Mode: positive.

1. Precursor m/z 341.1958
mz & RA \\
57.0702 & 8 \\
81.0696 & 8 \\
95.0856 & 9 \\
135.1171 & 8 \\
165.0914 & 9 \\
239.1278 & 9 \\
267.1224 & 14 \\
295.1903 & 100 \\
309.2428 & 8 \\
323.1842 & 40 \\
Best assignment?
Mass differences fit CH2O2 to 295.1903. Ion C18H29O6+, likely [M+H]+ of C18H28O6; structure open. Elutes at 22.4 min.

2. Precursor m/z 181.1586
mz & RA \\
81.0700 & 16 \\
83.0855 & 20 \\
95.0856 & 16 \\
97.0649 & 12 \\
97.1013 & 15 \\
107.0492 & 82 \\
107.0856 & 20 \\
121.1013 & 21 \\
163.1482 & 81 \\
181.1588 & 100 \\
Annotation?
Mass differences fit H2O to 163.1482. Composition C12H21O+; not identified further. Elutes at 22.6 min.

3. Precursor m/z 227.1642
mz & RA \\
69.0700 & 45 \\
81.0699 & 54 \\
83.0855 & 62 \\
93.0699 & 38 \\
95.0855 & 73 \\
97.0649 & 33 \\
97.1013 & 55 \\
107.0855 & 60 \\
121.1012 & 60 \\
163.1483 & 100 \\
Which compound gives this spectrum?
Mass differences fit CH2O2 + H2O to 163.1483. Peaks explained: 163.1483 C12H19+, 95.0855 C7H11+. [M+H-H2O]+ of C13H24O4; a weak lead is Brassylic acid, O=C(O)CCCCCCCCCCCC(=O)O or something close to it. Elutes at 22.6 min.
Ranked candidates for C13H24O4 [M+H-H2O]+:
Brassylic acid, O=C(O)CCCCCCCCCCCC(=O)O: 0.64
none of these: 0.36

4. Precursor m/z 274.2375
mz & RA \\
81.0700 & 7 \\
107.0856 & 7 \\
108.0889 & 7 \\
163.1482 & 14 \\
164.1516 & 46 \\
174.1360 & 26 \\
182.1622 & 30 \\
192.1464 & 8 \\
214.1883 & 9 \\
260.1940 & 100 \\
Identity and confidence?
Composition C15H32NO3+; not identified further. This scan alone may not settle the call. Much of the strong signal is not assigned to this ion. Elutes at 22.7 min.

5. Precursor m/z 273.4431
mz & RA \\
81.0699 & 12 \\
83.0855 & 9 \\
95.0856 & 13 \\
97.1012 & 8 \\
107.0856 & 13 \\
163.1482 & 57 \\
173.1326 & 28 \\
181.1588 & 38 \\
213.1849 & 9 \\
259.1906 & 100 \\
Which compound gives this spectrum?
Formula: undetermined. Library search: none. Elutes at 22.7 min.

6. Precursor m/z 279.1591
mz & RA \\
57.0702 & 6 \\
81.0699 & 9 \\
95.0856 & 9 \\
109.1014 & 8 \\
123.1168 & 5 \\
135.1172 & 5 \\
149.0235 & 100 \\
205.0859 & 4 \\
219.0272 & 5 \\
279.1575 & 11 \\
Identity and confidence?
Fragment formulas: 149.0235 C8H5O3+, 123.1168 C9H15+, 109.1014 C8H13+, 95.0856 C7H11+, 81.0699 C6H9+, 57.0702 C4H9+. Ion C16H23O4+, likely [M+H]+ of C16H22O4; structure open. Class: Benzene and substituted derivatives. Elutes at 22.7 min.
Ranked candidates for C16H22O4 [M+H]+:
Dibutyl phthalate, CCCCOC(=O)c1ccccc1C(=O)OCCCC: 0.30
Diisobutyl phthalate, CC(C)COC(=O)c1ccccc1C(=O)OCC(C)C: 0.06
none of these: 0.64

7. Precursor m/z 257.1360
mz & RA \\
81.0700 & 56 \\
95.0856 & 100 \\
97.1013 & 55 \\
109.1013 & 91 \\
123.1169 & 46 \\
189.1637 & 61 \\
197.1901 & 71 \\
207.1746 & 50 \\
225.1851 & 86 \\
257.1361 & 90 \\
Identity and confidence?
Low-mass fragments fit 97.1013 C7H13+, 95.0856 C7H11+, 81.0700 C6H9+. Formula: undetermined. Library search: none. Elutes at 22.7 min.

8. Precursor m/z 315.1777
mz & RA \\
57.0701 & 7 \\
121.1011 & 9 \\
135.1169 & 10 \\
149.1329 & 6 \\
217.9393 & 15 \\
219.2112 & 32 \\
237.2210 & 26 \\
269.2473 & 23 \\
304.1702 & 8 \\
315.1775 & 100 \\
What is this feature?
Low-mass fragments fit 149.1329 C11H17+, 135.1169 C10H15+, 121.1011 C9H13+, 57.0701 C4H9+. Formula: undetermined. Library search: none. Elutes at 23.1 min.

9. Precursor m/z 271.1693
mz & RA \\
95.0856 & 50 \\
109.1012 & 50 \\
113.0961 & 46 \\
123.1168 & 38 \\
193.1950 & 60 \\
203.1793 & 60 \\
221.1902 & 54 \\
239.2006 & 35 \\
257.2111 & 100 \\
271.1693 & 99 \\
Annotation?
Main product ions: 123.1168 C9H15+, 113.0961 C7H13O+, 109.1012 C8H13+, 95.0856 C7H11+. Best ion formula, uncertain: C18H23O2+. Elutes at 23.1 min.

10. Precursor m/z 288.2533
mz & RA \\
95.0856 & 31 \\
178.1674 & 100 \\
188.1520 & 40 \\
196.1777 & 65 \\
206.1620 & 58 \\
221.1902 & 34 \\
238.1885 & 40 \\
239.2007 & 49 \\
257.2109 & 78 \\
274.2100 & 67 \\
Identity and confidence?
Mass differences fit CH5N to 257.2109. Assigned ions: 257.2109 C15H29O3+, 239.2007 C15H27O2+, 221.1902 C15H25O+, 95.0856 C7H11+. Composition C16H34NO3+; not identified further. Elutes at 23.2 min.

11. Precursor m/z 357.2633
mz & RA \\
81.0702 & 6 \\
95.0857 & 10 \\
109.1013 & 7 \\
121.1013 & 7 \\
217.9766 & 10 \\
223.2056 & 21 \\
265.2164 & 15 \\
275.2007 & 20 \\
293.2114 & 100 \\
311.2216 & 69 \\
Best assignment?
Mass differences fit C2H6O to 311.2216. Fragments: 311.2216 C18H31O4+, 293.2114 C18H29O3+, 223.2056 C15H27O+. Ion C20H37O5+, likely [M+H]+ of C20H36O5; structure open. Elutes at 23.2 min.

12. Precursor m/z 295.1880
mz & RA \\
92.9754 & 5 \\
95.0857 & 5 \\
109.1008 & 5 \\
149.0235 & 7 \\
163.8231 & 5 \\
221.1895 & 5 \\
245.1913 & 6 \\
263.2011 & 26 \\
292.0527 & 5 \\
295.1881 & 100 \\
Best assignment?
Best ion formula, uncertain: C15H28NaO4+. Another ion of the same compound would help confirm this. Elutes at 23.3 min.

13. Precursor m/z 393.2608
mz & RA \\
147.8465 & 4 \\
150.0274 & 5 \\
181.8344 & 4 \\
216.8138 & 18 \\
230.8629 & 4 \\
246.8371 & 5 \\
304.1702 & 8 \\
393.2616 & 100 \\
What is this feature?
Composition C21H38NaO5+; not identified further. Another ion of the same compound would help confirm this. Elutes at 23.3 min.

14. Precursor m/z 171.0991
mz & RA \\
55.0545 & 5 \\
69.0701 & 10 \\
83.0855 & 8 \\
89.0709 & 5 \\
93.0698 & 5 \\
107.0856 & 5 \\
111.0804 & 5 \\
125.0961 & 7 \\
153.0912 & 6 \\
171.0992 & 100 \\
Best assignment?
Formula: undetermined. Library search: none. Elutes at 23.4 min.

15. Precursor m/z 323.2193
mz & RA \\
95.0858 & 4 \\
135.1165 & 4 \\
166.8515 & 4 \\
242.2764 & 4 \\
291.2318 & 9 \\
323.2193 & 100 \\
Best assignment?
Composition C17H32NaO4+; not identified further. Another ion of the same compound would help confirm this. Elutes at 23.5 min.

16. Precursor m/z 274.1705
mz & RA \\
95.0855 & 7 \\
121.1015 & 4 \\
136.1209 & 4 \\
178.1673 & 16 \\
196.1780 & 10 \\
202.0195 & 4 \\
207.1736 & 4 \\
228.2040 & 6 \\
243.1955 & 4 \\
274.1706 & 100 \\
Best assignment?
Formula: undetermined. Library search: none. Elutes at 23.6 min.

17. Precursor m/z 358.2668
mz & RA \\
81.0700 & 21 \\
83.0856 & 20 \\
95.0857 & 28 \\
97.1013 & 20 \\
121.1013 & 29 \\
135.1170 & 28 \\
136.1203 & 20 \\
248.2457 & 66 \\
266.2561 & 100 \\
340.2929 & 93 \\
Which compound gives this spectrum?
Composition C20H37O5+; not identified further. The selected precursor is its M+1 isotope peak. Elutes at 23.7 min.

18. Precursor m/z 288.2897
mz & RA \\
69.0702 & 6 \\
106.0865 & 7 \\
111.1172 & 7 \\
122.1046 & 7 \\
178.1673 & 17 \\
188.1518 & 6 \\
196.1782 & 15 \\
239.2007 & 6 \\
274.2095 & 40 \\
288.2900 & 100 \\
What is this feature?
Best ion formula, uncertain: C17H38NO2+. Possibly formed in the source. Elutes at 23.7 min.

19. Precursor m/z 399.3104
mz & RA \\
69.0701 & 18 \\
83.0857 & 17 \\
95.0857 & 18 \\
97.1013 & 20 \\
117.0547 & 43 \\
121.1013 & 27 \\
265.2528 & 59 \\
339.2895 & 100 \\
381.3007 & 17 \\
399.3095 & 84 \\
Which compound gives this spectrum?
Mass differences fit H2O to 381.3007, C2H4O2 to 339.2895. Best ion formula, uncertain: C23H43O5+. Elutes at 23.7 min.

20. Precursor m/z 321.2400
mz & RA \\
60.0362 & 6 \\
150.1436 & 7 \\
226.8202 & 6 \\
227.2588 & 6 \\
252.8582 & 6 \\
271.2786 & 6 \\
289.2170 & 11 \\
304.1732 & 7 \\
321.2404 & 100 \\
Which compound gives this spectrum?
Composition C18H34NaO3+; not identified further. Another ion of the same compound would help confirm this. Elutes at 23.7 min.

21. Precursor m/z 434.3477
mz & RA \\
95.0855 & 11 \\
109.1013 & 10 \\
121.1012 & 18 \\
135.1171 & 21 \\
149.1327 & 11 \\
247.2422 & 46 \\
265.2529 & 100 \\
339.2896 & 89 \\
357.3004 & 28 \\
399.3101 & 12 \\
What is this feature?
Mass differences fit H2O + NH3 to 399.3101. Ion C23H48NO6+, likely [M+NH4]+ of C23H44O6; structure open. Elutes at 23.7 min.

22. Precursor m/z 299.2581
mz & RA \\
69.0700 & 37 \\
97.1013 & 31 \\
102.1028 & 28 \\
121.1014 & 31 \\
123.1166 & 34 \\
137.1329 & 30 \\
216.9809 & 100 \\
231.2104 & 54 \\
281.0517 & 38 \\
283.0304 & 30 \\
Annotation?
Composition C18H35O3+; not identified further. This scan alone may not settle the call. Elutes at 23.7 min.

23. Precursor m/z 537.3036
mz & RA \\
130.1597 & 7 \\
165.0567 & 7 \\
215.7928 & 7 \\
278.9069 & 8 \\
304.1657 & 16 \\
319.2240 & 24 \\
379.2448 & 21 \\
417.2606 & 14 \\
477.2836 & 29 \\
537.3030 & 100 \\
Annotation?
Mass differences fit C2H4O2 to 477.2836. Best ion formula, uncertain: C27H46NaO9+. The call may need more than this one scan. Elutes at 23.8 min.

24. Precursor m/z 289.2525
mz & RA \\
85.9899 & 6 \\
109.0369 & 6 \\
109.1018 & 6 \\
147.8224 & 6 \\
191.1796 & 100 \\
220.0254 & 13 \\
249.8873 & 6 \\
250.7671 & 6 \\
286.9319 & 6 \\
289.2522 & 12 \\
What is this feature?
Best ion formula, uncertain: C20H33O+. Elutes at 23.8 min.

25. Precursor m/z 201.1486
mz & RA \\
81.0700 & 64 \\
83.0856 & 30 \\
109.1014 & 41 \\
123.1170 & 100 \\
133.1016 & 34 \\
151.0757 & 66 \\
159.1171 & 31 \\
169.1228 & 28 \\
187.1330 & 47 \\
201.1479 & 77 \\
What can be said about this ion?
Mass differences fit CH4O to 169.1228. Best ion formula, uncertain: C11H21O3+. Elutes at 24.0 min.

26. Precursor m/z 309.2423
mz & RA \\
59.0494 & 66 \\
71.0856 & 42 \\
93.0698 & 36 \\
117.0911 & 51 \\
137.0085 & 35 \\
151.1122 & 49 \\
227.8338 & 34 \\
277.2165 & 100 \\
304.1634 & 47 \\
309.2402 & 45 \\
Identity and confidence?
Mass differences fit CH4O to 277.2165. Assigned ions: 277.2165 C18H29O2+, 117.0911 C6H13O2+, 59.0494 C3H7O+. Best ion formula, uncertain: C19H33O3+. Elutes at 24.0 min.

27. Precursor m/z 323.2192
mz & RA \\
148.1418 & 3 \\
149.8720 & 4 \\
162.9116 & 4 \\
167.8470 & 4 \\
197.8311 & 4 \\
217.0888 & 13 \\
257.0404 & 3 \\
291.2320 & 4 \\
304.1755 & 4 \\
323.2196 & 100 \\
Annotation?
Best ion formula, uncertain: C17H32NaO4+. Another ion of the same compound would help confirm this. Elutes at 24.1 min.

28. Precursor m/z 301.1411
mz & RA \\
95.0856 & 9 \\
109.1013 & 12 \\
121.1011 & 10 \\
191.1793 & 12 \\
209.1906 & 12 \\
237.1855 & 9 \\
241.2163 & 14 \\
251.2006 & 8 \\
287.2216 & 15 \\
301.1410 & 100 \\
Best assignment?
Composition C16H22NaO4+; not identified further. Another ion of the same compound would help confirm this. Elutes at 24.1 min.

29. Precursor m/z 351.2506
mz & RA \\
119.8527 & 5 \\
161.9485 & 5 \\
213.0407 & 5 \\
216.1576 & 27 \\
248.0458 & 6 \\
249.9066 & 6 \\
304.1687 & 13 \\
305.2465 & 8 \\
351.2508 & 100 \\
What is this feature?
Mass differences fit CH2O2 to 305.2465. Best ion formula, uncertain: C19H36NaO4+. This scan alone may not settle the call. Elutes at 24.1 min.

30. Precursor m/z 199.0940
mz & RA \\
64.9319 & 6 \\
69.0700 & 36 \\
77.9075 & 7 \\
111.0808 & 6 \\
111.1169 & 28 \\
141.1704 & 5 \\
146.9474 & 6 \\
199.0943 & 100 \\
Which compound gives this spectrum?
Low-mass fragments fit 69.0700 C5H9+. Tentative formulas, best first: C8H16NaO4+ 0.09. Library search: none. Elutes at 24.1 min.

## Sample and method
Listed for the study as a whole: Synechococcus, environmental samples
MS platform: Q Exactive HF
Preparation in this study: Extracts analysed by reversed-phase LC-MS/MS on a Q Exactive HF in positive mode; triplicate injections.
Study design: Interlaboratory comparison of LC-MS/MS analysis of marine dissolved organic matter (DOM) and an algae extract. Samples include an algae extract, a marine DOM sample, and mixtures of the two at different ratios, with QC mix and water blanks.
This injection: material: marine dissolved organic matter; method: positive mode LC-MS/MS, Q Exactive HF
Title: DOM Interlab-LCMS 2021 - Lab24
